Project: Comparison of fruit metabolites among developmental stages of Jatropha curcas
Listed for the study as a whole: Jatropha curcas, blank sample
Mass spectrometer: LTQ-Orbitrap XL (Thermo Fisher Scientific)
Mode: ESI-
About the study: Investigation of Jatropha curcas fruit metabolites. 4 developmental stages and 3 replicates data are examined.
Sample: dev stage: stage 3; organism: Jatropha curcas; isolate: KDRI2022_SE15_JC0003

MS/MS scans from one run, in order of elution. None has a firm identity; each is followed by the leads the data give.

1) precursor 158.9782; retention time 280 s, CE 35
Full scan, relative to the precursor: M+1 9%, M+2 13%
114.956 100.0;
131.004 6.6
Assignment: Likely inorganic or metal-containing ion. This scan alone may not settle the call.

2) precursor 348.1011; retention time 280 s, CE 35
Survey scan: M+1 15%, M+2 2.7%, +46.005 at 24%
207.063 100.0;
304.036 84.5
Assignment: Tentatively Ampicillin, CC1(C)SC2C(NC(=O)C(N)c3ccccc3)C(=O)N2C1C(=O)O or a related isomer (C16H19N3O4S, [M-H]-). This scan alone may not settle the call.
Structure candidates for C16H19N3O4S [M-H]-, most likely first: Ampicillin, CC1(C)SC2C(NC(=O)C(N)c3ccccc3)C(=O)N2C1C(=O)O (56%); CC1(C)SC2CN(NC(=O)Cc3ccccc3)C(=O)N2C1C(=O)O (6%); Penicillin T, CC1(C)SC2C(NC(=O)Cc3ccc(N)cc3)C(=O)N2C1C(=O)O (6%); cephradine, CC1=C(C(=O)O)N2C(=O)C(NC(=O)C(N)C3=CCC=CC3)C2SC1 (4%); none of these (28%)

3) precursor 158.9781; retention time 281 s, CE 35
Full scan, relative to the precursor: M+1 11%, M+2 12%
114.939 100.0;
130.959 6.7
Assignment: Likely inorganic or metal-containing ion. This scan alone may not settle the call.
